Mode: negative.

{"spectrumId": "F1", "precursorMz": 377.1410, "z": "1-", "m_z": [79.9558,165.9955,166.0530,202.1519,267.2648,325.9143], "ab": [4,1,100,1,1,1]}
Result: Formula candidates: C12H29N2O7S2- 0.15. RT = 47 s Energy setting: 35.

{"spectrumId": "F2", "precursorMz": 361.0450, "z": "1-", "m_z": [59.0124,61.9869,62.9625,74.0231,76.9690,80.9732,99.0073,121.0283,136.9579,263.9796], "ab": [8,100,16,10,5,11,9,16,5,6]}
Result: Likely inorganic or metal-containing ion. RT = 132 s Energy setting: 35.

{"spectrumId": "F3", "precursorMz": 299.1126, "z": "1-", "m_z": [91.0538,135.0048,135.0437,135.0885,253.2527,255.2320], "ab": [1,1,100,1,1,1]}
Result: Formula candidates: C8H20N4O6P- 0.17. RT = 139 s Energy setting: 35.

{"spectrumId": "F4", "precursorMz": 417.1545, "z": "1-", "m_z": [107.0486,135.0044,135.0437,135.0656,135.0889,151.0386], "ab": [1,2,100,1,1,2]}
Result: Formula candidates: C16H26N4O7P- 0.11. RT = 148 s Energy setting: 35.

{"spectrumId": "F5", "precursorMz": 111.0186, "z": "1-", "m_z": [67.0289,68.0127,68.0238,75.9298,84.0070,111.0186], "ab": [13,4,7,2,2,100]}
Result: Mass differences fit HCN to 84.0070, HNCO to 68.0127, CO2 to 67.0289. RT = 285 s Energy setting: 35.

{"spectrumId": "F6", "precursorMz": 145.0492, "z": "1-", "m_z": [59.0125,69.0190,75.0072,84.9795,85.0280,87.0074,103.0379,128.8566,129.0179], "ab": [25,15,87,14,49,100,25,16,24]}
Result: Mass differences fit C2H4O2 to 85.0280. The spectrum may be mixed. RT = 412 s Energy setting: 35.

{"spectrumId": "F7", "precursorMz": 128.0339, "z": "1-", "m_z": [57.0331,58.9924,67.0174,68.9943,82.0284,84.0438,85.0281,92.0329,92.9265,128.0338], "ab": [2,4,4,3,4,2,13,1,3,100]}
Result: Mass differences fit HNCO to 85.0281, CO2 to 84.0438, CH2O2 to 82.0284. RT = 428 s Energy setting: 35.

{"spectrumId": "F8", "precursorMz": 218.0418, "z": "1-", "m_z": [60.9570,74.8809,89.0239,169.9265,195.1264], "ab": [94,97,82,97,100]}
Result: Likely inorganic or metal-containing ion. RT = 428 s Energy setting: 35.

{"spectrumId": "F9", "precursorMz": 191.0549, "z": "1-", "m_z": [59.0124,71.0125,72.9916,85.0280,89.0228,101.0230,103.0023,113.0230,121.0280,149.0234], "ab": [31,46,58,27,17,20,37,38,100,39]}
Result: Tentative composition C7H11O6-. The spectrum may be mixed. RT = 450 s Energy setting: 35.

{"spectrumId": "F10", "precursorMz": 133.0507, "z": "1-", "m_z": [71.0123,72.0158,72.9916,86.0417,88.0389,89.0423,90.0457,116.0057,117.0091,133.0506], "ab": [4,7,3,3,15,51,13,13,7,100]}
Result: Tentative composition C5H9O4-. This scan alone may not settle the call. RT = 475 s Energy setting: 35.

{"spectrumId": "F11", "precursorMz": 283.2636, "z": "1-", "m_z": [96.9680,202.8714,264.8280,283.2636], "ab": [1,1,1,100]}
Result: Composition C18H35O2-; not identified further. RT = 539 s Energy setting: 35.

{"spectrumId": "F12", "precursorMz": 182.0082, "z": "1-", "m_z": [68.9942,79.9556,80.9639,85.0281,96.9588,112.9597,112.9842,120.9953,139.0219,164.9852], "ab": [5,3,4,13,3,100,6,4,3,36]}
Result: Likely inorganic or metal-containing ion. RT = 549 s Energy setting: 35.

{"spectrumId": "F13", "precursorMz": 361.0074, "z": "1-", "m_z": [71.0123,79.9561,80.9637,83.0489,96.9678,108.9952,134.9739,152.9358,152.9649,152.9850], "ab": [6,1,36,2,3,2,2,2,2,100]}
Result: Likely inorganic or metal-containing ion. RT = 572 s Energy setting: 40.

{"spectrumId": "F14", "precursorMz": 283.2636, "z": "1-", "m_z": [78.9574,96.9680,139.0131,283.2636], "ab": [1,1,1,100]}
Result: Composition C18H35O2-; not identified further. RT = 582 s Energy setting: 35.

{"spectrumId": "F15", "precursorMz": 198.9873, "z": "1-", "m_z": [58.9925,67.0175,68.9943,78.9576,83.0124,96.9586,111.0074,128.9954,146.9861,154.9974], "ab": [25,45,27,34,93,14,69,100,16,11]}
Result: Tentative composition C7H3O7-. RT = 582 s Energy setting: 35.

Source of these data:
Sample origin: Mus musculus
Acquired on: Thermo Q Exactive Orbitrap
Study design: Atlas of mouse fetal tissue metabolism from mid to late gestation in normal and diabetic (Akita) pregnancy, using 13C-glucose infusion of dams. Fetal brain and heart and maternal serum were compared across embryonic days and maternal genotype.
Material: fetal heart
Treatment: 13C-glucose infusion of dam for 3 hours
Health: diabetic pregnancy (hyperglycemic)
Genotype: Akita diabetic dam
Time: embryonic day 10
Dataset: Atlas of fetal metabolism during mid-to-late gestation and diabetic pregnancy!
